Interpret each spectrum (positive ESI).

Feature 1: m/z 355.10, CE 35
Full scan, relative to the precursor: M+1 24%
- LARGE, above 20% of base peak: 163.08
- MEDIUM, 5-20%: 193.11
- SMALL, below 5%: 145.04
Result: The ion is C16H19O9+. This scan alone may not settle the call. tR 1110 s.

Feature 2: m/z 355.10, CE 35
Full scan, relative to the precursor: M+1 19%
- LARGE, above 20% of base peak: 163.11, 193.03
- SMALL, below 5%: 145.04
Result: [M+H]+ of C16H18O9; probably Chlorogenic Acid, O=C(C=Cc1ccc(O)c(O)c1)OC1CC(O)(C(=O)O)CC(O)C1O or a near isomer. This scan alone may not settle the call. tR 1106 s.
Candidates for C16H18O9 [M+H]+, with the chance of each: Chlorogenic Acid, O=C(C=Cc1ccc(O)c(O)c1)OC1CC(O)(C(=O)O)CC(O)C1O, p=0.43; Cryptochlorogenic acid, O=C(C=Cc1ccc(O)c(O)c1)OC1C(O)CC(O)(C(=O)O)CC1O, p=0.10; 1-Caffeoylquinic acid, O=C(C=Cc1ccc(O)c(O)c1)OC1(C(=O)O)CC(O)C(O)C(O)C1, p=0.08; O=C(C=Cc1ccc(O)c(O)c1)OC1CC(O)C(C(=O)O)C(O)C1O, p=0.03; O=C(C=Cc1ccc(O)c(O)c1)OC(=O)C1(O)CC(O)C(O)C(O)C1, p=0.03; other, p=0.33

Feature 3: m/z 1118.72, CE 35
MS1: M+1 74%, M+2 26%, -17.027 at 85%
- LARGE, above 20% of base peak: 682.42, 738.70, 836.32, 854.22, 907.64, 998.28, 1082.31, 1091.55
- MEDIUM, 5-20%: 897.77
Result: Ion formula probably C60H96N9O11+. Another ion of the same compound would help confirm this. tR 1111 s.

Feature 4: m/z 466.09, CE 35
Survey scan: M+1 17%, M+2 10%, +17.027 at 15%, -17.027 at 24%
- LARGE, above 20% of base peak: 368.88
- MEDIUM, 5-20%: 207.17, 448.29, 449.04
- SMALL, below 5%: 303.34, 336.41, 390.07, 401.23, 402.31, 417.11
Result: Reads as inorganic or metal-containing ion. This scan alone may not settle the call. tR 1033 s.

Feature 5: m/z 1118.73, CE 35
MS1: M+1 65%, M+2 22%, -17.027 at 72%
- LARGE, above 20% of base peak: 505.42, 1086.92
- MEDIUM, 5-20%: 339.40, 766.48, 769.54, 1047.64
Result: Ion formula probably C60H96N9O11+. Another ion of the same compound would help confirm this. tR 1055 s.

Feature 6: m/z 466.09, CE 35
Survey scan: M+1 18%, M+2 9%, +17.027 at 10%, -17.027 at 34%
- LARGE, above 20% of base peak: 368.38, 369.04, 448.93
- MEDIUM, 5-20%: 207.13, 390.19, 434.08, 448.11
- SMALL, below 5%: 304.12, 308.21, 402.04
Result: Reads as inorganic or metal-containing ion. This scan alone may not settle the call. tR 1030 s.

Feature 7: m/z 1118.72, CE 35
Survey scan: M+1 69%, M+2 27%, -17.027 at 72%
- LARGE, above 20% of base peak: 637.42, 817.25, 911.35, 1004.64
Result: Ion formula probably C60H96N9O11+. Another ion of the same compound would help confirm this. tR 1083 s.

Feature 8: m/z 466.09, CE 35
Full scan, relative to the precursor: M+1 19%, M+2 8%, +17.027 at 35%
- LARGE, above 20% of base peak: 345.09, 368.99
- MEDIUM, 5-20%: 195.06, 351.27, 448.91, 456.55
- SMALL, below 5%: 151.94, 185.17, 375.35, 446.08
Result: Reads as inorganic or metal-containing ion. This scan alone may not settle the call. tR 1046 s.

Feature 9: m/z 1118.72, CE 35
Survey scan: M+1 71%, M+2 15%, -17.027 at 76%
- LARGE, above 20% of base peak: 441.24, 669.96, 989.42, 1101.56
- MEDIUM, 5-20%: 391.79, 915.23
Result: Ion formula probably C60H96N9O11+. Another ion of the same compound would help confirm this. tR 1044 s.

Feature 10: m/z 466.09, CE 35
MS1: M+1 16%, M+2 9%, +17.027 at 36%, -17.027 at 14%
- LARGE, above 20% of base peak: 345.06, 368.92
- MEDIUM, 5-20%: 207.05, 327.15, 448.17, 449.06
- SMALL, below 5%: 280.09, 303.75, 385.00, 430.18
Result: Reads as inorganic or metal-containing ion. This scan alone may not settle the call. tR 1042 s.

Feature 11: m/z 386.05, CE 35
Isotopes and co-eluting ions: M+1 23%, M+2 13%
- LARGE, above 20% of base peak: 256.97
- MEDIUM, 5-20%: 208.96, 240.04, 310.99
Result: Reads as inorganic or metal-containing ion. tR 1091 s.

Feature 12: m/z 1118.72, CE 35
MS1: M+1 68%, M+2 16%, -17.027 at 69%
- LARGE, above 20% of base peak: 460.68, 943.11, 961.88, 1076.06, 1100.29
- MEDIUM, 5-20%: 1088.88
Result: Ion formula probably C60H96N9O11+. Another ion of the same compound would help confirm this. tR 1080 s.

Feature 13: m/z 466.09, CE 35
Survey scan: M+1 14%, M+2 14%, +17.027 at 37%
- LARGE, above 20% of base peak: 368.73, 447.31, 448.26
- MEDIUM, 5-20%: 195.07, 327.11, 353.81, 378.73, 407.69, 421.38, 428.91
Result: Reads as inorganic or metal-containing ion. This scan alone may not settle the call. tR 1048 s.

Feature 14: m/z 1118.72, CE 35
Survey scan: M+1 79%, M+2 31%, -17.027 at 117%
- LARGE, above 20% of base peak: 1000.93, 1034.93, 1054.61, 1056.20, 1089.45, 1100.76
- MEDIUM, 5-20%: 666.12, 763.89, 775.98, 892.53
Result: Ion formula probably C60H96N9O11+. Another ion of the same compound would help confirm this. tR 1100 s.

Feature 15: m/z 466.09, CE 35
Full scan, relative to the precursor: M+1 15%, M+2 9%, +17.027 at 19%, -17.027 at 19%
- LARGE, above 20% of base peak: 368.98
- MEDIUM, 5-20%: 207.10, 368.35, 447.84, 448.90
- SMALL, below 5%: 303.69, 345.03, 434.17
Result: Reads as inorganic or metal-containing ion. This scan alone may not settle the call. tR 1035 s.

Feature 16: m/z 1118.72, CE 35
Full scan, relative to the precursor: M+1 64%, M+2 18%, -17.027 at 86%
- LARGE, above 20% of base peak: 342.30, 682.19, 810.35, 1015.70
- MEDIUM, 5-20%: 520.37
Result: Ion formula probably C60H96N9O11+. Another ion of the same compound would help confirm this. tR 1098 s.

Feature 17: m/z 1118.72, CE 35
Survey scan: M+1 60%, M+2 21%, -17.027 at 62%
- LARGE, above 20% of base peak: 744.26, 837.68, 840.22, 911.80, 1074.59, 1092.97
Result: Ion formula probably C60H96N9O11+. Another ion of the same compound would help confirm this. tR 1069 s.

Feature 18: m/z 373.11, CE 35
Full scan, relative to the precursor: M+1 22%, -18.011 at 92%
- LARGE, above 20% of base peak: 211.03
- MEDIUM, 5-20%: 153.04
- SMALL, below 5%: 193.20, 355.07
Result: Ion formula probably C16H21O10+. Another ion of the same compound would help confirm this. tR 1113 s.

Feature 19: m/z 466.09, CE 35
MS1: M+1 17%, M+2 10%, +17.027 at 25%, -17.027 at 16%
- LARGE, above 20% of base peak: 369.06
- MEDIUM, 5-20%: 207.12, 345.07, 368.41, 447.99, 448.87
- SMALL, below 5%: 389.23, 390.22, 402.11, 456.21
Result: Reads as inorganic or metal-containing ion. This scan alone may not settle the call. tR 1037 s.

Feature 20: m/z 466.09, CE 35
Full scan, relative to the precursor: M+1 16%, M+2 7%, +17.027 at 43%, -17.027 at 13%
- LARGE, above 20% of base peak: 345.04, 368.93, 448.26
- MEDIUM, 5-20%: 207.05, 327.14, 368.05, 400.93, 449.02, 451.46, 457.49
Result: Reads as inorganic or metal-containing ion. This scan alone may not settle the call. tR 1044 s.

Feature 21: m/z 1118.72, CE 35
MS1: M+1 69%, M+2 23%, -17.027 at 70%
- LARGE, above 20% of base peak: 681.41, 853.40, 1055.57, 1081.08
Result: Ion formula probably C60H96N9O11+. Another ion of the same compound would help confirm this. tR 1085 s.

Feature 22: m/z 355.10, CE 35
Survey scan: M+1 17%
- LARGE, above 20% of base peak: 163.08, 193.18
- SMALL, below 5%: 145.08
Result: The ion is C16H19O9+. This scan alone may not settle the call. tR 1104 s.

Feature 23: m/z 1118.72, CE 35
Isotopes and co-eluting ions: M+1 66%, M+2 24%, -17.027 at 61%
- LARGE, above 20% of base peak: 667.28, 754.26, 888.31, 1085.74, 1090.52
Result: Ion formula probably C60H96N9O11+. Another ion of the same compound would help confirm this. tR 1071 s.

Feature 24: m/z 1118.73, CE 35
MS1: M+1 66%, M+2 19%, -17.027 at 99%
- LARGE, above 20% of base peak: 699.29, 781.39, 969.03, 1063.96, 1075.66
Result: Ion formula probably C60H96N9O11+. Another ion of the same compound would help confirm this. tR 1107 s.

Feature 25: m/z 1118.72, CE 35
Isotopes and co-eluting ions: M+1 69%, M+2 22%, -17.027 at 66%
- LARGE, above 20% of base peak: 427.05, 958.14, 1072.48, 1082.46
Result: Ion formula probably C60H96N9O11+. Another ion of the same compound would help confirm this. tR 1072 s.

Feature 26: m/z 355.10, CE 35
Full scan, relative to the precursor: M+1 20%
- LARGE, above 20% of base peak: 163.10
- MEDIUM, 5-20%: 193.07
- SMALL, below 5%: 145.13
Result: The ion is C16H19O9+. This scan alone may not settle the call. tR 1099 s.

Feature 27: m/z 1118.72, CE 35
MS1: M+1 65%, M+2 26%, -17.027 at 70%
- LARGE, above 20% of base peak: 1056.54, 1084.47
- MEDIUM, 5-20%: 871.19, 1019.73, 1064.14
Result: Ion formula probably C60H96N9O11+. Another ion of the same compound would help confirm this. tR 1091 s.

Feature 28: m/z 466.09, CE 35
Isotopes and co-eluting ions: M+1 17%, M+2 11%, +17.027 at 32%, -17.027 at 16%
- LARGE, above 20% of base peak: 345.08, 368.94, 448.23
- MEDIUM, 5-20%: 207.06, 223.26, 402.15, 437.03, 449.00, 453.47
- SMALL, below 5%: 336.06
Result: Reads as inorganic or metal-containing ion. This scan alone may not settle the call. tR 1040 s.

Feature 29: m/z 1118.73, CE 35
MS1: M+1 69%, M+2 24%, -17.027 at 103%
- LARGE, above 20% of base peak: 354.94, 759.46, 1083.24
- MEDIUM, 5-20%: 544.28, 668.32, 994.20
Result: Ion formula probably C60H96N9O11+. Another ion of the same compound would help confirm this. tR 1105 s.

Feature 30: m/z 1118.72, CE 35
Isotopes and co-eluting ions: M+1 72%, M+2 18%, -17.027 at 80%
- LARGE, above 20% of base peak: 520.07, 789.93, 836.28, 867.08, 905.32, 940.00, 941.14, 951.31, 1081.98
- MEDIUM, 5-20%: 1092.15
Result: Ion formula probably C60H96N9O11+. Another ion of the same compound would help confirm this. tR 1108 s.

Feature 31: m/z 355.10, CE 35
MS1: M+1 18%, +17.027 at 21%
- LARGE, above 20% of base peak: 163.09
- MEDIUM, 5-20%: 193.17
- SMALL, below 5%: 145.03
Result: The ion is C16H19O9+. This scan alone may not settle the call. tR 1111 s.

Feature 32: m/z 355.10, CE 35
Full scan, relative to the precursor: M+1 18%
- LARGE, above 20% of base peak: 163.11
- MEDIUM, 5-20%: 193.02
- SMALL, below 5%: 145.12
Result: The ion is C16H19O9+. This scan alone may not settle the call. tR 1103 s.

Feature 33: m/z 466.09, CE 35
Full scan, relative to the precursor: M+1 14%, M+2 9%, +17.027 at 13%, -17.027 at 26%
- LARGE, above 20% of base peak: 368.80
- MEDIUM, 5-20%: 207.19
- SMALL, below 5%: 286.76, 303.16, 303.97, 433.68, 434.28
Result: Reads as inorganic or metal-containing ion. This scan alone may not settle the call. tR 1032 s.

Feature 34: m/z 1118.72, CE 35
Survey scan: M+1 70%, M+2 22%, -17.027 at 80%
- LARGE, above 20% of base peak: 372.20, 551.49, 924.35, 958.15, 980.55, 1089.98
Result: Ion formula probably C60H96N9O11+. Another ion of the same compound would help confirm this. tR 1078 s.

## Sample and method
Study organism: Brassica oleracea var. capitata
MS platform: LTQ-FT (Thermo Fisher Scientific)
Run details: tissue: leaf; cultivar: Satsukiou; organism: Brassica oleracea var. capitata
Study: Comparison of leaf metabolites among cabbage varieties
Accession: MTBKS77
